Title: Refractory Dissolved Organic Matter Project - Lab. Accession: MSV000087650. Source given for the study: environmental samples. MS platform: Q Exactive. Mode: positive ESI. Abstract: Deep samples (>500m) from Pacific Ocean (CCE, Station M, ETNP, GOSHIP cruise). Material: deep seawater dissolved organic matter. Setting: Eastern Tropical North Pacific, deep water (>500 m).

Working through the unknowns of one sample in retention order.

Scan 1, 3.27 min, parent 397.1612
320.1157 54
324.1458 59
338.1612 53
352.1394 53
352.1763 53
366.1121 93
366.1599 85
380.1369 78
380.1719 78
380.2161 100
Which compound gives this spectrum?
Tentative composition C21H26NaO6+. Another ion of the same compound would help confirm this.

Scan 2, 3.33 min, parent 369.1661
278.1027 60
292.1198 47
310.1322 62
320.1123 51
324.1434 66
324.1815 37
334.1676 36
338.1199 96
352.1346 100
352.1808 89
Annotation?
Tentative composition C18H21N6O3+.

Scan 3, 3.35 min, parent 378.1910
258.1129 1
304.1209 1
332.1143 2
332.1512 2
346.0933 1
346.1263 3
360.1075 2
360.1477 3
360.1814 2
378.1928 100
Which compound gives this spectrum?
Unassigned.

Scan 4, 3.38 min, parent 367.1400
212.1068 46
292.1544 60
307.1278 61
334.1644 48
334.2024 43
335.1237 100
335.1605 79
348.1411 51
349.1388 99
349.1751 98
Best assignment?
Tentative composition C18H23O8+. This scan alone may not settle the call.

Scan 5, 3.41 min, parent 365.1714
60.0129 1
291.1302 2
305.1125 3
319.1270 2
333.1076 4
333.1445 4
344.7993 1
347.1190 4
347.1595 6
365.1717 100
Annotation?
Tentative composition C21H26NaO4+.

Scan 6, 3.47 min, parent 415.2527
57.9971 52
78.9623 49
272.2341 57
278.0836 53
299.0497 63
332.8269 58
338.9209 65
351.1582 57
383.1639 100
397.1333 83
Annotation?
Tentative composition C18H39O10+. This scan alone may not settle the call.

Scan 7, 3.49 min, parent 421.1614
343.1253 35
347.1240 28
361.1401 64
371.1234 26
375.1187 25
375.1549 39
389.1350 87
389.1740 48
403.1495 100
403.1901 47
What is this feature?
Ion C23H26NaO6+, likely [M+Na]+ of C23H26O6; structure open. This scan alone may not settle the call. (p = 0.74).
Peak formulas, by exact mass: 347.1240 = C20H20NaO4+ loss of C3H6O2; 361.1401 = C21H22NaO4+ loss of C2H4O2; 375.1187 = C21H20NaO5+ loss of C2H6O; 375.1549 = C22H24NaO4+ loss of CH2O2; 389.1350 = C22H22NaO5+ loss of CH4O; 403.1495 = C23H24NaO5+ loss of H2O

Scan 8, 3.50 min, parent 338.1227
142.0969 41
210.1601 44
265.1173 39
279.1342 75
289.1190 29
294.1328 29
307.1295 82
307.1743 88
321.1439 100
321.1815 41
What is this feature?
Tentative composition C16H20NO7+. Another ion of the same compound would help confirm this.
